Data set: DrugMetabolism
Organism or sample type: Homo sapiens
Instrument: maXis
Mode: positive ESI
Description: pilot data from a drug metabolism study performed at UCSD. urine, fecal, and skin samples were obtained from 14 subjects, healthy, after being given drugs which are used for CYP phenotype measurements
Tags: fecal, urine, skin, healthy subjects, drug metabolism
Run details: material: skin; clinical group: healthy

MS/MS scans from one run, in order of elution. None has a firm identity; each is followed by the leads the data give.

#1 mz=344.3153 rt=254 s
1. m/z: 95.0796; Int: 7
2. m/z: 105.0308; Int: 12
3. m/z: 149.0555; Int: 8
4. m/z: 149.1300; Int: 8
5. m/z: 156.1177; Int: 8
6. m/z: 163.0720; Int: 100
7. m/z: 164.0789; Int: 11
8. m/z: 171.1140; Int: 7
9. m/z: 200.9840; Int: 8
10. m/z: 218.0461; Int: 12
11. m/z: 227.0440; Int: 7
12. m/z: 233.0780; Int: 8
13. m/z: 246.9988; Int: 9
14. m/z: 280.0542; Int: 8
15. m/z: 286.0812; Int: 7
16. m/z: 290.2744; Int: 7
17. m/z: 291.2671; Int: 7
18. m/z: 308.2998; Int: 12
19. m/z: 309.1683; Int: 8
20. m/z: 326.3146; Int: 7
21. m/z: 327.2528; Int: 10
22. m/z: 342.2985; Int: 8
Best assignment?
Tentative composition C20H42NO3+. Much of the strong signal is not assigned to this ion.

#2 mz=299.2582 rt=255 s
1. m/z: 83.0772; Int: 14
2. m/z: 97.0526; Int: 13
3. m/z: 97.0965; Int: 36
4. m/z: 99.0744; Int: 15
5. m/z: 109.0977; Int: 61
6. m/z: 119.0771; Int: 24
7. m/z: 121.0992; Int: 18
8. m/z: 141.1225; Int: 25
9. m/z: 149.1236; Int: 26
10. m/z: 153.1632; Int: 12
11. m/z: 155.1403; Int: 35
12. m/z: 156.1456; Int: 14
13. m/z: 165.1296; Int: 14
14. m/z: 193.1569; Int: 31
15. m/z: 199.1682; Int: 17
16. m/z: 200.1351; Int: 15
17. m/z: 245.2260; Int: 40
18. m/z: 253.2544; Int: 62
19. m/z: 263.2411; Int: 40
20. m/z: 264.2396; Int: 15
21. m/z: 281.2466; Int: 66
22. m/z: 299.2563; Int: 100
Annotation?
[M+H]+ of C18H34O3; a weak lead is FA 18:1+1O, CCCCCCCCC1OC1CCCCCCCC(=O)O or something close to it.

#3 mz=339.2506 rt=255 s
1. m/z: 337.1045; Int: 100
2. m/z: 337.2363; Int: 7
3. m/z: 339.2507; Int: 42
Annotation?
Tentative composition C18H36NaO4+. A better scan would help confirm this. Much of the strong signal is not assigned to this ion.

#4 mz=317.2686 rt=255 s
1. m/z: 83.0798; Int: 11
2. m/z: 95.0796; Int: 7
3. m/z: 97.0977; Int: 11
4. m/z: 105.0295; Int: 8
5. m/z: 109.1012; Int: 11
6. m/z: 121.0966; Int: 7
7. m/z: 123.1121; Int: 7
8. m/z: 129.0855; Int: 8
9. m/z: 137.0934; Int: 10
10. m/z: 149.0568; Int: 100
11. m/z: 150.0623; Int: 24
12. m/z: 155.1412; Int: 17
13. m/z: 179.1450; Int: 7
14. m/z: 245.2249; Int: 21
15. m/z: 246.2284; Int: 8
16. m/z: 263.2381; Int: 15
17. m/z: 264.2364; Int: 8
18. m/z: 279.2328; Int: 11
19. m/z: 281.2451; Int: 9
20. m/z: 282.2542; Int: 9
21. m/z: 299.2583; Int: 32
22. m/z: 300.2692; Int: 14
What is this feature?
Tentative composition C18H37O4+. A better scan would help confirm this. Much of the strong signal is not assigned to this ion.

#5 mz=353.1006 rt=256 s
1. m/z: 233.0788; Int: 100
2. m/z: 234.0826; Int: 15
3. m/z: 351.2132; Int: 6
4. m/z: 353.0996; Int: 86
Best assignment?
Likely formula C18H18O6 ([M+Na]+, ion C18H18NaO6+). A better scan would help confirm this.
Candidates for C18H18O6 [M+Na]+, with the chance of each: O=C(OCCOCCOC(=O)c1ccccc1O)c1ccccc1 (in silico), p=18% | something else, p=82%

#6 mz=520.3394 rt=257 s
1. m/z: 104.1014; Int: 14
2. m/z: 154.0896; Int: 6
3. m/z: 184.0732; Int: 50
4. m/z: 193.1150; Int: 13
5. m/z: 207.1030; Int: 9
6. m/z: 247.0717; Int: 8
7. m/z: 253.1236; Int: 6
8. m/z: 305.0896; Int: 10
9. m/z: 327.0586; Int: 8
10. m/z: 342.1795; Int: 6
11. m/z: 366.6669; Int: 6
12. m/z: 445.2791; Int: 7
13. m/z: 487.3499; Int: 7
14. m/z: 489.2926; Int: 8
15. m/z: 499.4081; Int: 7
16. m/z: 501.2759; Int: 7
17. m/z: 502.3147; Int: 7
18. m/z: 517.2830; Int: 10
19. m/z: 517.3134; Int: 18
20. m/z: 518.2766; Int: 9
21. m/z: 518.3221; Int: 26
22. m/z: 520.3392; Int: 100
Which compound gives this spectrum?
Tentative composition C26H51NO7P+.

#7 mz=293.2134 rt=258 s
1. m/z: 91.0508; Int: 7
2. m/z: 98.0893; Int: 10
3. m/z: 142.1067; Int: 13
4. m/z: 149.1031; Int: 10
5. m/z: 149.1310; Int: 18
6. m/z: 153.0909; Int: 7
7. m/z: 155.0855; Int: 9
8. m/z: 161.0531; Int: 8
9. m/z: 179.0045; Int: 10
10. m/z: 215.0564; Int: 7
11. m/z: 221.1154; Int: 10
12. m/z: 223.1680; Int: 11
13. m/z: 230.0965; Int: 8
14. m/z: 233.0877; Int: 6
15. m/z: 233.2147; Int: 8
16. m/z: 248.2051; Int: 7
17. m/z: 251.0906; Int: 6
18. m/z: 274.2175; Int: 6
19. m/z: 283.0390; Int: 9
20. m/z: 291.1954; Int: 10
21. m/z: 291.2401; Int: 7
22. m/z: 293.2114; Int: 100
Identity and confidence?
Tentative composition C18H29O3+. A better scan would help confirm this.

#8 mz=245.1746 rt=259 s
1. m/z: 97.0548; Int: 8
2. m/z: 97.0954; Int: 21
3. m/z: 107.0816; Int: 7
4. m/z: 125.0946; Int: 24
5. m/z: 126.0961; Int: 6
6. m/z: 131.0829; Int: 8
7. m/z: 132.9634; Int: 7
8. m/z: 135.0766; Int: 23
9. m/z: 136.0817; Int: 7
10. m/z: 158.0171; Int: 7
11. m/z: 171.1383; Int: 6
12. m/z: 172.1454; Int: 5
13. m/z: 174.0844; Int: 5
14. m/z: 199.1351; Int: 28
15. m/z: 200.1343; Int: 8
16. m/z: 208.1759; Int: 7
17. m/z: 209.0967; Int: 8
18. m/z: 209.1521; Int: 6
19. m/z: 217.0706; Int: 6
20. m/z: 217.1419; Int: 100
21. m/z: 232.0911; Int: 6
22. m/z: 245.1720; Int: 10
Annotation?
Tentatively Diethyl azelate, CCOC(=O)CCCCCCCC(=O)OCC (C13H24O4, [M+H]+).
Candidates for C13H24O4 [M+H]+, with the chance of each: Diethyl azelate, CCOC(=O)CCCCCCCC(=O)OCC, p=60% | something else, p=40%
Annotated peaks: 125.0946: C8H13O+ | 171.1383: C10H19O2+ (C3H6O2 lost) | 209.1521: C13H21O2+ (2 H2O lost) | 217.1419: C11H21O4+ (C2H4 lost) | 245.1720: C13H25O4+ precursor

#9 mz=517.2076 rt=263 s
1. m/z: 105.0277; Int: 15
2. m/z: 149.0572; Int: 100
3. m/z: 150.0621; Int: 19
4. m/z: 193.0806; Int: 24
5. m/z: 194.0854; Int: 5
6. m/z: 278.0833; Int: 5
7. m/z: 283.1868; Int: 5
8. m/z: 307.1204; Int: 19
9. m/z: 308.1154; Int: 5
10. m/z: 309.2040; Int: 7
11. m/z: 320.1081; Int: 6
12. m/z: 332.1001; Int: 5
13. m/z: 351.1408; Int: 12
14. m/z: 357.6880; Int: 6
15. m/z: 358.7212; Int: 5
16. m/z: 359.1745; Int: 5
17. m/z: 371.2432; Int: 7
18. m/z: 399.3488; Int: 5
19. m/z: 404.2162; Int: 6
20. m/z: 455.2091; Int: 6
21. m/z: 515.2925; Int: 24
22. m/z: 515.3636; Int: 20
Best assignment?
Tentative composition C27H33O10+. A better scan would help confirm this. Much of the strong signal is not assigned to this ion.

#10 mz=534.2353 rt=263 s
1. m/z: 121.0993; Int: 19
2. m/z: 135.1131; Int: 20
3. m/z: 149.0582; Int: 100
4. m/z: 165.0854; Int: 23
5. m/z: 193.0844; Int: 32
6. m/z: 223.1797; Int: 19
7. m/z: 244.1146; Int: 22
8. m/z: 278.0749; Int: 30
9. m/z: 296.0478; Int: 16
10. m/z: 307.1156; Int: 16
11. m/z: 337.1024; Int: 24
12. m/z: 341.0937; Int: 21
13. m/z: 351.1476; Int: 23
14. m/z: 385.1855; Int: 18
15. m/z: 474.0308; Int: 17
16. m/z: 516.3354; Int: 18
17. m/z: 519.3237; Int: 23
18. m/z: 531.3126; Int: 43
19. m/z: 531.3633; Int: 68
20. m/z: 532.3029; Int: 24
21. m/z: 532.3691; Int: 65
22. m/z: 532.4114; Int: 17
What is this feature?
Composition C27H36NO10+; not identified further. A better scan would help confirm this.

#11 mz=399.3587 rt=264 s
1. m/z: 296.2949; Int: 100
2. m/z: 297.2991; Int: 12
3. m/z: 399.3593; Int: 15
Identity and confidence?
[M+H]+ of C23H46N2O3; probably pendecamaine, CCCCCCCCCCCCCCCC(=O)NCCC[N+](C)(C)CC(=O)[O-] or a near isomer.
Candidates for C23H46N2O3 [M+H]+, with the chance of each: pendecamaine, CCCCCCCCCCCCCCCC(=O)NCCC[N+](C)(C)CC(=O)[O-], p=80% | something else, p=20%
Annotated peaks: 296.2949: C19H38NO+ | 399.3593: C23H47N2O3+ precursor

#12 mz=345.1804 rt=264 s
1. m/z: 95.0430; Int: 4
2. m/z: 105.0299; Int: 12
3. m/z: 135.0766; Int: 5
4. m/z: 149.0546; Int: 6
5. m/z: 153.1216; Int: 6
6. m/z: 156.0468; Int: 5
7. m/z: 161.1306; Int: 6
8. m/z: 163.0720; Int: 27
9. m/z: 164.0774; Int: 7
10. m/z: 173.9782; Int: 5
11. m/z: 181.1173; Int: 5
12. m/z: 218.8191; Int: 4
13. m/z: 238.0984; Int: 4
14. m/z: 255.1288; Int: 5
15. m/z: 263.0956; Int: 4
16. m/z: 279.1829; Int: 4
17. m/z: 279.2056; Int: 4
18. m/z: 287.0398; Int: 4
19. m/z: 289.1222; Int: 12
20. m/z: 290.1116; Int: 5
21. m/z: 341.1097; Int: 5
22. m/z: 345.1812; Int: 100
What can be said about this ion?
Tentative composition C19H25N2O4+. A better scan would help confirm this.

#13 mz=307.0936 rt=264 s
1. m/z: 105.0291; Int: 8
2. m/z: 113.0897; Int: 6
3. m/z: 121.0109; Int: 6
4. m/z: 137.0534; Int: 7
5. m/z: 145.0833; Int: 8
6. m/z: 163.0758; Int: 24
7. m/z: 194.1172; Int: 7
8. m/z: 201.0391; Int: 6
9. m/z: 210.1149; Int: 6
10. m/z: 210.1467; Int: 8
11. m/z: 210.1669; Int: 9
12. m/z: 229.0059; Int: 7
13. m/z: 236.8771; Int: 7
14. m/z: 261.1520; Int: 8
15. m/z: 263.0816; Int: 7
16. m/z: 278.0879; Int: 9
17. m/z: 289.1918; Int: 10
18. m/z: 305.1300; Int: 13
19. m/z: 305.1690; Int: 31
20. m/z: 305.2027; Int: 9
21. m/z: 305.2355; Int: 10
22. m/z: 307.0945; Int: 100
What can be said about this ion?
Tentative composition C17H16NaO4+. A better scan would help confirm this.

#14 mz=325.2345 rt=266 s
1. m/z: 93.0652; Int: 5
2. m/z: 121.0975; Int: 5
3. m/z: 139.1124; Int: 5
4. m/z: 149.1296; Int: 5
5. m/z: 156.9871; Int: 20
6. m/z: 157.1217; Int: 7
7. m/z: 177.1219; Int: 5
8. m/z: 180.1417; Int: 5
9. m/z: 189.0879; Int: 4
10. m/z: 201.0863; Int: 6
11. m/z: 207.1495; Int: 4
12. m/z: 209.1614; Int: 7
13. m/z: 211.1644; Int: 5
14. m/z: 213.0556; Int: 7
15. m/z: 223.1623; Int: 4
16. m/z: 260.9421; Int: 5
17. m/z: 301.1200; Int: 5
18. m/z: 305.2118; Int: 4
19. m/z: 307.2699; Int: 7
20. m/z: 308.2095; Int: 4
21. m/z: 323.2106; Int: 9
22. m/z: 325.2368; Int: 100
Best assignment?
Fragments with one fitting formula: 139.1124 C9H15O+. Formula: undetermined. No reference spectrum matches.

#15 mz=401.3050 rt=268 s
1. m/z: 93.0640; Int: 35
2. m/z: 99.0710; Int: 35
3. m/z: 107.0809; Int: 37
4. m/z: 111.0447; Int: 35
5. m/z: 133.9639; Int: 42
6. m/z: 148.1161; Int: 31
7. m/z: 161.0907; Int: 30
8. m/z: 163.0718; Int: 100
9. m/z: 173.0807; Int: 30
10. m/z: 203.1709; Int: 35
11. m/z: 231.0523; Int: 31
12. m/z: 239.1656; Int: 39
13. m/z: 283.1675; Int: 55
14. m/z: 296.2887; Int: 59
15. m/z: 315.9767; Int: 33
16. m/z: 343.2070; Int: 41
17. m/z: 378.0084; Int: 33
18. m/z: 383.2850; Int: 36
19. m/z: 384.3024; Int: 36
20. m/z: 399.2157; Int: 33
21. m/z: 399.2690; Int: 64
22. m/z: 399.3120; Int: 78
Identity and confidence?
Tentative composition C26H41O3+. A better scan would help confirm this.

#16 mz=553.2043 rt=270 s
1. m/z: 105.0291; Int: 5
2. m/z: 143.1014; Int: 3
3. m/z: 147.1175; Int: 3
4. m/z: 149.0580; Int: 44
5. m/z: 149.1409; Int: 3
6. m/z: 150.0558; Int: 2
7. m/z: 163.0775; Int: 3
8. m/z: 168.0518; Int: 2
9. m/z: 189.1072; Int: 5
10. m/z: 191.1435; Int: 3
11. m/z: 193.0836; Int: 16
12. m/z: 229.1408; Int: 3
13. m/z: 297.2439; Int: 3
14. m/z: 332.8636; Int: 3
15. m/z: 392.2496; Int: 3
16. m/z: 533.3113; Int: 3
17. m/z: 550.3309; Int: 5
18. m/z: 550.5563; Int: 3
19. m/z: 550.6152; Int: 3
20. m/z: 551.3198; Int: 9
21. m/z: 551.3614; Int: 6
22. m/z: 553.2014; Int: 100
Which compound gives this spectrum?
Tentative composition C28H34NaO10+.
Candidates for C28H34O10 [M+Na]+, with the chance of each: bis[2-(2-benzoyloxyethoxy)ethyl] hexanedioate, O=C(CCCCC(=O)OCCOCCOC(=O)c1ccccc1)OCCOCCOC(=O)c1ccccc1, p=21% | something else, p=79%
Annotated peaks: 105.0291: C5H6NaO+ | 147.1175: C11H15+ | 191.1435: C13H19O+ | 553.2014: C28H34NaO10+ precursor

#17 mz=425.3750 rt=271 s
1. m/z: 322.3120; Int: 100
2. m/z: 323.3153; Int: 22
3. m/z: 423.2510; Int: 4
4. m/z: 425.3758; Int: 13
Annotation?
[M+H]+ of C25H48N2O3; a weak lead is CCCCCCCCC=CCCCCCCCC(=O)NCCC[N+](C)(C)CC(=O)[O-] or something close to it.
Candidates for C25H48N2O3 [M+H]+, with the chance of each: CCCCCCCCC=CCCCCCCCC(=O)NCCC[N+](C)(C)CC(=O)[O-], p=68% | something else, p=32%
Annotated peaks: 322.3120: C21H40NO+ | 425.3758: C25H49N2O3+ precursor

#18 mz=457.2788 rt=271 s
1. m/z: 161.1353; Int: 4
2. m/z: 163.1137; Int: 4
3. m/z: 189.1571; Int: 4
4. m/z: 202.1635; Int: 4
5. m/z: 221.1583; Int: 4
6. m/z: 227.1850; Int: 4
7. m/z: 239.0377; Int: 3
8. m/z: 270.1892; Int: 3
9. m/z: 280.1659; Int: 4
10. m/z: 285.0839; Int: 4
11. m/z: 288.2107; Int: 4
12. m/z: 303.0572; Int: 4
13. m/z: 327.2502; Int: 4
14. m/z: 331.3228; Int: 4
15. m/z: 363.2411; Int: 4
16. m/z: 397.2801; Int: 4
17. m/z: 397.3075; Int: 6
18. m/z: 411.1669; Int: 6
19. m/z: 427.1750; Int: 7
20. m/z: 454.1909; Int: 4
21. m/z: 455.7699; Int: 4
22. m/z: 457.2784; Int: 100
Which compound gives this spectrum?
Tentative composition C22H42NaO8+. Another ion of the same compound would help confirm this.

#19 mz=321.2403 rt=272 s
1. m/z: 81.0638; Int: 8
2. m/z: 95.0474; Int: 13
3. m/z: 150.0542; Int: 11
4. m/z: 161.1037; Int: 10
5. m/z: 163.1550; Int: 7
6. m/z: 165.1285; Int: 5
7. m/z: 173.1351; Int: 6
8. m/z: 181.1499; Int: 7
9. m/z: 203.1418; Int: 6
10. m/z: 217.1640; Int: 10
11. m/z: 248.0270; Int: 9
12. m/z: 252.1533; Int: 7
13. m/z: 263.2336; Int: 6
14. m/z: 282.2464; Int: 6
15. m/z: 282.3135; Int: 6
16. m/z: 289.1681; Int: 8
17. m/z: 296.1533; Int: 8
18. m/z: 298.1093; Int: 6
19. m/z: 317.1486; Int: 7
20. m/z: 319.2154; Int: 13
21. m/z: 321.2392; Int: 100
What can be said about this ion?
Tentative composition C20H33O3+. A better scan would help confirm this.

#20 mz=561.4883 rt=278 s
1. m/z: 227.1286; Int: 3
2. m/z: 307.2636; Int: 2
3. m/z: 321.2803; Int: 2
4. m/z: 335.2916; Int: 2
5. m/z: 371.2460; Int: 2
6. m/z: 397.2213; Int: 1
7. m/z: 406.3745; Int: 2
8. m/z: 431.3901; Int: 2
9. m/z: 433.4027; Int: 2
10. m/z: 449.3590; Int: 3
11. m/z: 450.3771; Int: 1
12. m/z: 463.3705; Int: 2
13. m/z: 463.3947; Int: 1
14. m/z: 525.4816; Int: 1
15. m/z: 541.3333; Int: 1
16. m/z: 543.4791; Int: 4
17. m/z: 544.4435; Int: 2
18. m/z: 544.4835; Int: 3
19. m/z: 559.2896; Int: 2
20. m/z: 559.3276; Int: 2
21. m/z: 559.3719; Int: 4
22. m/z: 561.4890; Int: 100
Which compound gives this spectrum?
Tentative composition C36H65O4+. A better scan would help confirm this.

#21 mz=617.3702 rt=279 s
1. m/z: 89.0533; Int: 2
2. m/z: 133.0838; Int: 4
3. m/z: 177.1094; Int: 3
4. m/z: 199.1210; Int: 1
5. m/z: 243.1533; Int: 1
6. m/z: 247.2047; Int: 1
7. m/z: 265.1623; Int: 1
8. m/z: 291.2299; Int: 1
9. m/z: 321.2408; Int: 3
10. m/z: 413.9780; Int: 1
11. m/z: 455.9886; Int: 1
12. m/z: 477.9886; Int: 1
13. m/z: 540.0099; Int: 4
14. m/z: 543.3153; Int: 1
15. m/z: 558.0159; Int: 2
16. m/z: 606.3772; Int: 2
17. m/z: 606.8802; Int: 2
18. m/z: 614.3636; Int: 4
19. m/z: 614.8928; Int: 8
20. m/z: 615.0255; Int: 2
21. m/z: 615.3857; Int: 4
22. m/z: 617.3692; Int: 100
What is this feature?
Tentative composition C28H57O14+. A better scan would help confirm this.

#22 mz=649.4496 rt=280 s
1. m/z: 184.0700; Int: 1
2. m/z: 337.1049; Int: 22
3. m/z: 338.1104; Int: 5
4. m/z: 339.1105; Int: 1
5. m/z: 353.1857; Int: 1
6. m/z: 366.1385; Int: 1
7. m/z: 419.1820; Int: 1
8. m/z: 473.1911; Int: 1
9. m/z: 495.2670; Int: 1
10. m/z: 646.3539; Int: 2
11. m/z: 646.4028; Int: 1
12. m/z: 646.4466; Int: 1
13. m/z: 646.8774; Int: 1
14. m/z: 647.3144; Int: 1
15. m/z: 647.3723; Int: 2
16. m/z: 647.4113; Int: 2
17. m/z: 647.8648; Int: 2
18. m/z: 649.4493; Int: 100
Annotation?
Tentative composition C32H66NaO11+. Another ion of the same compound would help confirm this.
